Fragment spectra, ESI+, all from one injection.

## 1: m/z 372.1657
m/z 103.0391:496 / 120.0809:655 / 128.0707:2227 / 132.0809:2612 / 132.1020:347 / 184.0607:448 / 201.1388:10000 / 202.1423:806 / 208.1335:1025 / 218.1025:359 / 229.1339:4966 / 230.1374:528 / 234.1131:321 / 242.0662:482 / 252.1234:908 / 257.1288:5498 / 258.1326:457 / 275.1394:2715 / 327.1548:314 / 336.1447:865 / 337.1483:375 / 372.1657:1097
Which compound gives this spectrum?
The ion is C17H26NO8+. This scan alone may not settle the call. Much of the strong signal is not assigned to this ion. RT = 171 s

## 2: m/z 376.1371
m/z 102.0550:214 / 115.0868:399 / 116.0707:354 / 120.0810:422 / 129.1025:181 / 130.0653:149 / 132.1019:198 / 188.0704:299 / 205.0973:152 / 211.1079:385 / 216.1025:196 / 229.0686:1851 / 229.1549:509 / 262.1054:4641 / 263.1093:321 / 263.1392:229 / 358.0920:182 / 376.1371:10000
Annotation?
Likely formula C17H23NO7 ([M+Na]+, ion C17H23NNaO7+). Class: Carboxylic acids and derivatives. This scan alone may not settle the call. Estimated probability 0.81. RT = 178 s.
Peak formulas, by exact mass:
m/z 102.0550 C4H8NO2+
m/z 116.0707 C5H10NO2+
m/z 132.1019 C6H14NO2+
m/z 188.0704 C11H10NO2+
m/z 216.1025 C13H14NO2+
m/z 229.0686 C8H14NaO6+
m/z 262.1054 C12H17NNaO4+
m/z 376.1371 C17H23NNaO7+ (precursor)

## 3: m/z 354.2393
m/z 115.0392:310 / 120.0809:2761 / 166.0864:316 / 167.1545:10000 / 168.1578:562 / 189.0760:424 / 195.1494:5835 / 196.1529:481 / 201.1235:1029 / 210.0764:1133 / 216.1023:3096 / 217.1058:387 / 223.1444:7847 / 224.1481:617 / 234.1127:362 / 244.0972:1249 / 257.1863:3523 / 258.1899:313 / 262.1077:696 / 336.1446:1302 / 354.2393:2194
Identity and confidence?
Likely formula C18H31N3O4 ([M+H]+, ion C18H32N3O4+). Estimated probability 0.85. RT = 181 s.
Peak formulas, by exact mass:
m/z 167.1545 C10H19N2+
m/z 195.1494 C11H19N2O+
m/z 201.1235 C9H17N2O3+
m/z 210.0764 C10H12NO4+
m/z 223.1444 C12H19N2O2+
m/z 257.1863 C13H25N2O3+ (loss of C5H7NO)
m/z 354.2393 C18H32N3O4+ (precursor)

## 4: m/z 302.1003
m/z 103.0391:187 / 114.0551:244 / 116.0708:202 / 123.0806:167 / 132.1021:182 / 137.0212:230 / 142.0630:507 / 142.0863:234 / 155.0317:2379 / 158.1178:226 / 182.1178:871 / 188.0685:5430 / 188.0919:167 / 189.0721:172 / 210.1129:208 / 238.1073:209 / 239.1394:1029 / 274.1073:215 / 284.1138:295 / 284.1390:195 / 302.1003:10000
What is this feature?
[M+Na]+ of C14H17NO5; a weak lead is 5-[[(1S)-1-carboxy-2-phenylethyl]amino]-5-oxopentanoic acid, O=C(O)CCCC(=O)NC(Cc1ccccc1)C(=O)O or something close to it. Estimated probability 0.50. RT = 179 s.
Peak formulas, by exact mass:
m/z 114.0551 C5H8NO2+
m/z 137.0212 C5H6NaO3+
m/z 142.0630 C8H9NNa+
m/z 142.0863 C7H12NO2+
m/z 155.0317 C5H8NaO4+
m/z 182.1178 C10H16NO2+
m/z 188.0685 C9H11NNaO2+
m/z 302.1003 C14H17NNaO5+ (precursor)

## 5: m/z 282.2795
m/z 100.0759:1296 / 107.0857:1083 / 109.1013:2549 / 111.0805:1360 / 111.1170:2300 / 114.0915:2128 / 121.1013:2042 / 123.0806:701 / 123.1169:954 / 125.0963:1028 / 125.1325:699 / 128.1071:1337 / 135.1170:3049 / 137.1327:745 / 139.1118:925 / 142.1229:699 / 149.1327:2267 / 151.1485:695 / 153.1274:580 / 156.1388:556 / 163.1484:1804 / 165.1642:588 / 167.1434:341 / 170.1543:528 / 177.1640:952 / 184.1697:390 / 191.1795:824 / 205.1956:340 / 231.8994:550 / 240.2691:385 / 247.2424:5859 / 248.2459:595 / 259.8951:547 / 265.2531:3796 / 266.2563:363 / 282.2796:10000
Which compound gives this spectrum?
A weak lead: FA 18:1 amide, C18H35NO, [M+H]+. Estimated probability 0.52. RT = 494 s.
Peak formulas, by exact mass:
m/z 100.0759 C5H10NO+
m/z 107.0857 C8H11+
m/z 109.1013 C8H13+
m/z 111.0805 C7H11O+
m/z 111.1170 C8H15+
m/z 114.0915 C6H12NO+
m/z 121.1013 C9H13+
m/z 123.0806 C8H11O+
m/z 123.1169 C9H15+
m/z 125.0963 C8H13O+
m/z 125.1325 C9H17+
m/z 128.1071 C7H14NO+
m/z 135.1170 C10H15+
m/z 137.1327 C10H17+
m/z 139.1118 C9H15O+
m/z 142.1229 C8H16NO+
m/z 149.1327 C11H17+
m/z 151.1485 C11H19+
m/z 153.1274 C10H17O+
m/z 156.1388 C9H18NO+
m/z 165.1642 C12H21+
m/z 167.1434 C11H19O+
m/z 170.1543 C10H20NO+
m/z 184.1697 C11H22NO+ (loss of C7H14)
m/z 205.1956 C15H25+ (loss of C3H11NO)
m/z 240.2691 C16H34N+ (loss of C2H2O)
m/z 247.2424 C18H31+ (loss of H2O + NH3)
m/z 265.2531 C18H33O+ (loss of NH3)
m/z 282.2796 C18H36NO+ (precursor)

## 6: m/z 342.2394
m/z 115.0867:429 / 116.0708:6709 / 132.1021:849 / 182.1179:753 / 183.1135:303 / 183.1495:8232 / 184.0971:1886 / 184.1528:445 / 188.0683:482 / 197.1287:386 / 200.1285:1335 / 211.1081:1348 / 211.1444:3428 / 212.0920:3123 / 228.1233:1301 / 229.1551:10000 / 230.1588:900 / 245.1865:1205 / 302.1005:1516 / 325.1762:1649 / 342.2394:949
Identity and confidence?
[M+H]+ of C17H31N3O4; probably diprotin A, CCC(C)C(N)C(=O)N1CCCC1C(=O)NC(C(=O)O)C(C)CC or a near isomer. Estimated probability 0.71. RT = 181 s.
Peak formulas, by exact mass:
m/z 115.0867 C5H11N2O+
m/z 116.0708 C5H10NO2+
m/z 132.1021 C6H14NO2+
m/z 182.1179 C10H16NO2+
m/z 183.1495 C10H19N2O+
m/z 184.0971 C9H14NO3+
m/z 200.1285 C10H18NO3+
m/z 211.1081 C10H15N2O3+
m/z 211.1444 C11H19N2O2+
m/z 212.0920 C10H14NO4+
m/z 228.1233 C11H18NO4+
m/z 229.1551 C11H21N2O3+
m/z 245.1865 C12H25N2O3+ (loss of C5H7NO)
m/z 342.2394 C17H32N3O4+ (precursor)

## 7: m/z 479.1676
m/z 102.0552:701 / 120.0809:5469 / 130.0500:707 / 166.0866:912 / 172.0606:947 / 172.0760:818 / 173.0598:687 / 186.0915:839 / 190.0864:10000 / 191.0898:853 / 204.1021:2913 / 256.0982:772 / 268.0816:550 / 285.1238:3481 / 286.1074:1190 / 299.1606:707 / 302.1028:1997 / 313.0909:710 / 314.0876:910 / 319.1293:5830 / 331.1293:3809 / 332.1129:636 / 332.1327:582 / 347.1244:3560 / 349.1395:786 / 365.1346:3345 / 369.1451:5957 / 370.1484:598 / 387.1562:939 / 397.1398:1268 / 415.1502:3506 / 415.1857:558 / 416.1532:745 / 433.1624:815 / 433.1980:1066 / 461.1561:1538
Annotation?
Neutral losses: H2O to 461.1561, C5H8O4 to 347.1244. Ranked ion formulas (unconfirmed): C22H27N2O10+ (94% of fragment height); C23H31N2O5S2+ (97% of fragment height). The first would be C22H26N2O10 as [M+H]+. If C22H27N2O10+: assigned ions: 461.1561 C22H25N2O9+, 433.1624 C21H25N2O8+, 415.1502 C21H23N2O7+, 397.1398 C21H21N2O6+, 387.1562 C20H23N2O6+, 369.1451 C20H21N2O5+, 365.1346 C17H21N2O7+, 349.1395 C17H21N2O6+, 347.1244 C17H19N2O6+, 332.1129 C17H18NO6+, 331.1293 C17H19N2O5+, 319.1293 C16H19N2O5+, 314.0876 C13H16NO8+, 313.0909 C14H17O8+, 302.1028 C16H16NO5+, 299.1606 C14H23N2O5+, 286.1074 C16H16NO4+, 285.1238 C16H17N2O3+, 268.0816 C12H14NO6+, 204.1021 C12H14NO2+, 190.0864 C11H12NO2+, 186.0915 C12H12NO+, 173.0598 C11H9O2+, 172.0760 C11H10NO+, 172.0606 C7H10NO4+, 166.0866 C9H12NO2+, 130.0500 C5H8NO3+, 102.0552 C4H8NO2+. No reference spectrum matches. RT = 190 s

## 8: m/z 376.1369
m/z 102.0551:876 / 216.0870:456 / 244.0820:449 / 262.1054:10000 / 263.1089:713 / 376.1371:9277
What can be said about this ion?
Ion formula probably C17H23NNaO7+. Estimated probability 0.67. RT = 172 s.
Peak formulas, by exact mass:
m/z 102.0551 C4H8NO2+
m/z 216.0870 C9H14NO5+
m/z 244.0820 C10H14NO6+
m/z 262.1054 C12H17NNaO4+
m/z 376.1371 C17H23NNaO7+ (precursor)

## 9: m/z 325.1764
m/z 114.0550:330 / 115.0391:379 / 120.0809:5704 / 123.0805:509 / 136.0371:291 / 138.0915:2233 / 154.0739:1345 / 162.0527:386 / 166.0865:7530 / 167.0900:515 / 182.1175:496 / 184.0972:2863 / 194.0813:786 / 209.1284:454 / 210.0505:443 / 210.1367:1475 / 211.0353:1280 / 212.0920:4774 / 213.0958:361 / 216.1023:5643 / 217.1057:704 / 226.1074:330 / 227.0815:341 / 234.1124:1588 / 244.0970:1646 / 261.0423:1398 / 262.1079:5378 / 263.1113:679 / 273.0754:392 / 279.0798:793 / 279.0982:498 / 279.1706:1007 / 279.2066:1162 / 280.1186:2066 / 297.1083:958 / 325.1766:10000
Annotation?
Ion formula probably C16H25N2O5+. Estimated probability 0.76. RT = 198 s.
Peak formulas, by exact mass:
m/z 114.0550 C5H8NO2+
m/z 115.0391 C5H7O3+
m/z 123.0805 C8H11O+
m/z 138.0915 C8H12NO+
m/z 154.0739 C7H10N2O2+•
m/z 166.0865 C9H12NO2+
m/z 182.1175 C10H16NO2+
m/z 184.0972 C9H14NO3+
m/z 194.0813 C10H12NO3+
m/z 209.1284 C11H17N2O2+
m/z 210.1367 C11H18N2O2+•
m/z 211.0353 C8H7N2O5+
m/z 212.0920 C10H14NO4+
m/z 216.1023 C13H14NO2+
m/z 226.1074 C11H16NO4+ (loss of C5H9NO)
m/z 227.0815 C13H11N2O2+ (loss of C3H14O3)
m/z 234.1124 C13H16NO3+ (loss of C3H9NO2)
m/z 244.0970 C14H14NO3+ (loss of C2H11NO2)
m/z 262.1079 C14H16NO4+ (loss of C2H9NO)
m/z 279.1706 C15H23N2O3+ (loss of CH2O2)
m/z 280.1186 C14H18NO5+ (loss of C2H7N)
m/z 325.1766 C16H25N2O5+ (precursor)

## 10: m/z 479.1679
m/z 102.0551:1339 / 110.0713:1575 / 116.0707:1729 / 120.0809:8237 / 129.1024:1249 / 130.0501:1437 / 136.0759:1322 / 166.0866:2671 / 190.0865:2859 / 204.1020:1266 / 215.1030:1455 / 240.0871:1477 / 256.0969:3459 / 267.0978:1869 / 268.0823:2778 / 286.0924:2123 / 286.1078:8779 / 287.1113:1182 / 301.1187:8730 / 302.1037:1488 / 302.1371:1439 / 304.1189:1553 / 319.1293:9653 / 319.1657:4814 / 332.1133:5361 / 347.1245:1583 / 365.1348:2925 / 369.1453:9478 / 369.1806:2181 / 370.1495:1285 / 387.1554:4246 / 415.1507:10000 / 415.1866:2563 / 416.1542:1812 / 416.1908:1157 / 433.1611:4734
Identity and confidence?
Ion formula probably C22H27N2O10+. Estimated probability 0.52. RT = 177 s.
Peak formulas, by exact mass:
m/z 102.0551 C4H8NO2+
m/z 116.0707 C5H10NO2+
m/z 129.1024 C6H13N2O+
m/z 130.0501 C5H8NO3+
m/z 136.0759 C8H10NO+
m/z 166.0866 C9H12NO2+
m/z 190.0865 C11H12NO2+
m/z 204.1020 C12H14NO2+
m/z 215.1030 C9H15N2O4+
m/z 240.0871 C11H14NO5+
m/z 256.0969 C15H14NO3+
m/z 267.0978 C12H15N2O5+
m/z 268.0823 C12H14NO6+
m/z 286.0924 C12H16NO7+
m/z 286.1078 C16H16NO4+
m/z 301.1187 C16H17N2O4+
m/z 302.1037 C16H16NO5+
m/z 302.1371 C14H22O7+•
m/z 304.1189 C16H18NO5+
m/z 319.1293 C16H19N2O5+
m/z 319.1657 C17H23N2O4+
m/z 332.1133 C17H18NO6+
m/z 347.1245 C17H19N2O6+
m/z 365.1348 C17H21N2O7+
m/z 369.1453 C20H21N2O5+
m/z 387.1554 C20H23N2O6+ (loss of C2H4O4)
m/z 415.1507 C21H23N2O7+ (loss of CH2O2 + H2O)
m/z 433.1611 C21H25N2O8+ (loss of CH2O2)

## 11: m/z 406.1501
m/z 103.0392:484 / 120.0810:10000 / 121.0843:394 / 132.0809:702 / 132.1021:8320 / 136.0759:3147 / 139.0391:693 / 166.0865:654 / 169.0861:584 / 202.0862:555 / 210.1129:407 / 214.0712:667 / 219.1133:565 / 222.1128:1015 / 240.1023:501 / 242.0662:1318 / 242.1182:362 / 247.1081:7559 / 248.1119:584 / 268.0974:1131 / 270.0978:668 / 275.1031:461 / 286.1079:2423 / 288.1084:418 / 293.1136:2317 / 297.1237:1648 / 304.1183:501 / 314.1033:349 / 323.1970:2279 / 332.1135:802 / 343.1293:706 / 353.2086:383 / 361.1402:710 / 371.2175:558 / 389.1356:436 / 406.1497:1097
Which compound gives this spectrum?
Ion formula probably C20H24NO8+. Estimated probability 0.52. RT = 180 s.
Peak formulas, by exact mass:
m/z 103.0392 C4H7O3+
m/z 132.0809 C9H10N+
m/z 132.1021 C6H14NO2+
m/z 136.0759 C8H10NO+
m/z 139.0391 C7H7O3+
m/z 166.0865 C9H12NO2+
m/z 169.0861 C9H13O3+
m/z 202.0862 C12H12NO2+
m/z 210.1129 C11H16NO3+
m/z 214.0712 C9H12NO5+
m/z 222.1128 C12H16NO3+
m/z 240.1023 C15H14NO2+
m/z 242.0662 C10H12NO6+
m/z 268.0974 C16H14NO3+
m/z 270.0978 C12H16NO6+
m/z 286.1079 C16H16NO4+
m/z 288.1084 C12H18NO7+
m/z 304.1183 C16H18NO5+
m/z 332.1135 C17H18NO6+ (loss of C3H6O2)
m/z 406.1497 C20H24NO8+ (precursor)

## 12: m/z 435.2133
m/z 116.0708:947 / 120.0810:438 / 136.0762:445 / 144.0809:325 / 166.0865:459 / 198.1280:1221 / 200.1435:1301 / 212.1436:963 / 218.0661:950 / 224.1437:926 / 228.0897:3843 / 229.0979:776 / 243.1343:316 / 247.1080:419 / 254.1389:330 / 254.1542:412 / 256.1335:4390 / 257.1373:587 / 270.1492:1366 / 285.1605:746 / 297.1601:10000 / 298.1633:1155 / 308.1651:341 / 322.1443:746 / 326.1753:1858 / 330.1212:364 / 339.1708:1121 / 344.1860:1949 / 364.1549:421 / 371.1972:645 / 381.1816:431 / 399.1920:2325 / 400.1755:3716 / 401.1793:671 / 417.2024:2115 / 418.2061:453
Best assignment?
Likely formula C22H30N2O7 ([M+H]+, ion C22H31N2O7+). Estimated probability 0.82. RT = 233 s.
Peak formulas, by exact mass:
m/z 116.0708 C5H10NO2+
m/z 136.0762 C8H10NO+
m/z 166.0865 C9H12NO2+
m/z 198.1280 C14H16N+
m/z 200.1435 C14H18N+
m/z 212.1436 C15H18N+
m/z 218.0661 C8H12NO6+
m/z 224.1437 C16H18N+
m/z 228.0897 C13H12N2O2+•
m/z 229.0979 C13H13N2O2+
m/z 247.1080 C13H15N2O3+
m/z 254.1542 C17H20NO+
m/z 256.1335 C16H18NO2+
m/z 270.1492 C17H20NO2+
m/z 285.1605 C17H21N2O2+
m/z 297.1601 C18H21N2O2+
m/z 322.1443 C20H20NO3+
m/z 326.1753 C20H24NO3+
m/z 339.1708 C20H23N2O3+ (loss of C2H8O4)
m/z 344.1860 C20H26NO4+ (loss of C2H5NO3)
m/z 364.1549 C22H22NO4+ (loss of H9NO3)
m/z 371.1972 C21H27N2O4+ (loss of CH2O2 + H2O)
m/z 381.1816 C22H25N2O4+ (loss of 3 H2O)
m/z 399.1920 C22H27N2O5+ (loss of 2 H2O)
m/z 400.1755 C22H26NO6+ (loss of H2O + NH3)
m/z 417.2024 C22H29N2O6+ (loss of H2O)

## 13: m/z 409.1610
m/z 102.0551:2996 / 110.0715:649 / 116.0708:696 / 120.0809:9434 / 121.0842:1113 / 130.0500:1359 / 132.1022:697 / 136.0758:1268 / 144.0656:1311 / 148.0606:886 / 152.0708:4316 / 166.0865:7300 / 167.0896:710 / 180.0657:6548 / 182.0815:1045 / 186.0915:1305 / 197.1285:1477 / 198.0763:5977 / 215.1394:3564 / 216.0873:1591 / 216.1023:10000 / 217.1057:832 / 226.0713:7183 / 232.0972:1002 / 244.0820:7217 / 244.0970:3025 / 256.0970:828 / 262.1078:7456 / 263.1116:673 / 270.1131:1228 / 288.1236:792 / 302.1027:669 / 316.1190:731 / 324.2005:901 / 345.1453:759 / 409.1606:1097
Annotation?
[M+H]+ of C19H24N2O8; a weak lead is O=C(O)CCCC(=O)NC(CCC(=O)O)C(=O)NC(Cc1ccccc1)C(=O)O or something close to it. Estimated probability 0.52. RT = 176 s.
Structure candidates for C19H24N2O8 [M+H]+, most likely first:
O=C(O)CCCC(=O)NC(CCC(=O)O)C(=O)NC(Cc1ccccc1)C(=O)O 33%
not listed 67%
Peak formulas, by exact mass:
m/z 102.0551 C4H8NO2+
m/z 116.0708 C5H10NO2+
m/z 130.0500 C5H8NO3+
m/z 132.1022 C6H14NO2+
m/z 136.0758 C8H10NO+
m/z 144.0656 C6H10NO3+
m/z 148.0606 C5H10NO4+
m/z 152.0708 C8H10NO2+
m/z 166.0865 C9H12NO2+
m/z 180.0657 C9H10NO3+
m/z 182.0815 C9H12NO3+
m/z 186.0915 C12H12NO+
m/z 197.1285 C10H17N2O2+
m/z 198.0763 C9H12NO4+
m/z 215.1394 C10H19N2O3+
m/z 216.0873 C9H14NO5+
m/z 216.1023 C13H14NO2+
m/z 226.0713 C10H12NO5+
m/z 232.0972 C13H14NO3+
m/z 244.0820 C10H14NO6+
m/z 244.0970 C14H14NO3+
m/z 256.0970 C15H14NO3+
m/z 262.1078 C14H16NO4+
m/z 270.1131 C16H16NO3+
m/z 288.1236 C16H18NO4+
m/z 302.1027 C16H16NO5+
m/z 316.1190 C17H18NO5+ (loss of C2H7NO3)
m/z 345.1453 C18H21N2O5+ (loss of CH2O2 + H2O)
m/z 409.1606 C19H25N2O8+ (precursor)

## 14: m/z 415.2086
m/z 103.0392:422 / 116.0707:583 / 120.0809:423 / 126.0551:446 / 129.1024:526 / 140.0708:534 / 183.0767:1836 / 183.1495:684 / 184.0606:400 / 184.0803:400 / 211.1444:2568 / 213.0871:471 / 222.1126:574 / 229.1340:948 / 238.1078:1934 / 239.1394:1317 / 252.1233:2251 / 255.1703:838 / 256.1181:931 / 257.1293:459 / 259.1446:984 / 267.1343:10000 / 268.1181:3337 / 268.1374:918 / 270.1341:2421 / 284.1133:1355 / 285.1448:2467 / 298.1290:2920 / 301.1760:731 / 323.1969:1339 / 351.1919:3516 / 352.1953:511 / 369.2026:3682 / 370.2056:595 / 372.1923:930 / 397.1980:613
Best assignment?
Likely formula C19H30N2O8 ([M+H]+, ion C19H31N2O8+). Estimated probability 0.88. RT = 210 s.
Peak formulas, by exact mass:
m/z 103.0392 C4H7O3+
m/z 116.0707 C5H10NO2+
m/z 126.0551 C6H8NO2+
m/z 129.1024 C6H13N2O+
m/z 140.0708 C7H10NO2+
m/z 183.0767 C8H11N2O3+
m/z 183.1495 C10H19N2O+
m/z 184.0606 C8H10NO4+
m/z 211.1444 C11H19N2O2+
m/z 213.0871 C9H13N2O4+
m/z 222.1126 C12H16NO3+
m/z 238.1078 C12H16NO4+
m/z 239.1394 C12H19N2O3+
m/z 252.1233 C13H18NO4+
m/z 255.1703 C13H23N2O3+
m/z 256.1181 C12H18NO5+
m/z 267.1343 C13H19N2O4+
m/z 268.1181 C13H18NO5+
m/z 270.1341 C13H20NO5+
m/z 284.1133 C13H18NO6+
m/z 285.1448 C13H21N2O5+
m/z 298.1290 C14H20NO6+
m/z 301.1760 C14H25N2O5+
m/z 323.1969 C17H27N2O4+ (loss of C2H4O4)
m/z 351.1919 C18H27N2O5+ (loss of CH2O2 + H2O)
m/z 369.2026 C18H29N2O6+ (loss of CH2O2)
m/z 397.1980 C19H29N2O7+ (loss of H2O)

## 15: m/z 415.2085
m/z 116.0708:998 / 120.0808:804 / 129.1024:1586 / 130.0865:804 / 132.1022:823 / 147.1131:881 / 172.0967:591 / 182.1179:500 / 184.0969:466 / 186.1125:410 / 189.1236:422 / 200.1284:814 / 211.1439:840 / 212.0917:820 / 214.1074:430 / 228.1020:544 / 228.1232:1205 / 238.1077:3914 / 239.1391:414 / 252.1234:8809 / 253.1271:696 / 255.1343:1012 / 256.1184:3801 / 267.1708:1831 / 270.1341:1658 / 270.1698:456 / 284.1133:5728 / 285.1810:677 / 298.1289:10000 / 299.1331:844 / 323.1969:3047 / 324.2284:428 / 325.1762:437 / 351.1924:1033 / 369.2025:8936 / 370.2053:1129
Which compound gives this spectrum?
Likely formula C19H30N2O8 ([M+H]+, ion C19H31N2O8+). Estimated probability 0.86. RT = 222 s.
Peak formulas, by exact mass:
m/z 116.0708 C5H10NO2+
m/z 129.1024 C6H13N2O+
m/z 130.0865 C6H12NO2+
m/z 132.1022 C6H14NO2+
m/z 147.1131 C6H15N2O2+
m/z 172.0967 C8H14NO3+
m/z 182.1179 C10H16NO2+
m/z 184.0969 C9H14NO3+
m/z 186.1125 C9H16NO3+
m/z 189.1236 C8H17N2O3+
m/z 200.1284 C10H18NO3+
m/z 211.1439 C11H19N2O2+
m/z 212.0917 C10H14NO4+
m/z 214.1074 C10H16NO4+
m/z 228.1020 C14H14NO2+
m/z 228.1232 C11H18NO4+
m/z 238.1077 C12H16NO4+
m/z 239.1391 C12H19N2O3+
m/z 252.1234 C13H18NO4+
m/z 255.1343 C12H19N2O4+
m/z 256.1184 C12H18NO5+
m/z 267.1708 C14H23N2O3+
m/z 270.1341 C13H20NO5+
m/z 270.1698 C14H24NO4+
m/z 284.1133 C13H18NO6+
m/z 285.1810 C14H25N2O4+
m/z 298.1289 C14H20NO6+
m/z 323.1969 C17H27N2O4+ (loss of C2H4O4)
m/z 325.1762 C16H25N2O5+ (loss of C3H6O3)
m/z 351.1924 C18H27N2O5+ (loss of CH2O2 + H2O)
m/z 369.2025 C18H29N2O6+ (loss of CH2O2)

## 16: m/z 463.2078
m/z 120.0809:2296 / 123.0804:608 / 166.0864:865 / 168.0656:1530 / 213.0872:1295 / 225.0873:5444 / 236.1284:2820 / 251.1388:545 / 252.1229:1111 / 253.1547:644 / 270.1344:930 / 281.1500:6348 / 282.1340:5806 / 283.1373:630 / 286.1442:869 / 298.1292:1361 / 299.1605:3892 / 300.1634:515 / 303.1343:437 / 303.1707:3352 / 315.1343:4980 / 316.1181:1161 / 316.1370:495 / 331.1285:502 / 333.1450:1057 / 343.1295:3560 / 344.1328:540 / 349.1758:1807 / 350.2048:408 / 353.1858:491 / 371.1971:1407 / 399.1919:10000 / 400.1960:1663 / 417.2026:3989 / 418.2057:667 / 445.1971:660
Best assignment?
Likely formula C23H30N2O8 ([M+H]+, ion C23H31N2O8+). Class: Carboxylic acids and derivatives. Estimated probability 0.87. RT = 240 s.
Peak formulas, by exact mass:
m/z 123.0804 C8H11O+
m/z 166.0864 C9H12NO2+
m/z 168.0656 C8H10NO3+
m/z 213.0872 C9H13N2O4+
m/z 225.0873 C10H13N2O4+
m/z 236.1284 C13H18NO3+
m/z 251.1388 C13H19N2O3+
m/z 252.1229 C13H18NO4+
m/z 253.1547 C13H21N2O3+
m/z 270.1344 C13H20NO5+
m/z 281.1500 C14H21N2O4+
m/z 282.1340 C14H20NO5+
m/z 286.1442 C17H20NO3+
m/z 298.1292 C14H20NO6+
m/z 299.1605 C14H23N2O5+
m/z 303.1343 C16H19N2O4+
m/z 303.1707 C17H23N2O3+
m/z 315.1343 C17H19N2O4+
m/z 316.1181 C17H18NO5+
m/z 331.1285 C17H19N2O5+
m/z 333.1450 C17H21N2O5+
m/z 343.1295 C18H19N2O5+
m/z 349.1758 C18H25N2O5+
m/z 353.1858 C21H25N2O3+
m/z 371.1971 C21H27N2O4+ (loss of C2H4O4)
m/z 399.1919 C22H27N2O5+ (loss of CH2O2 + H2O)
m/z 417.2026 C22H29N2O6+ (loss of CH2O2)
m/z 445.1971 C23H29N2O7+ (loss of H2O)

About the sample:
Sample origin: Actinobacteria bacterium OK074
Acquired on: Q Exactive
Strain: Actinobacteria bacterium OK074
Extract: methanol-water (1:1)
Material: culture supernatant
Medium: R2A
Method: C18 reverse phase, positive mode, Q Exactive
Dataset: Populus trees 153 microbial isolates
Accession: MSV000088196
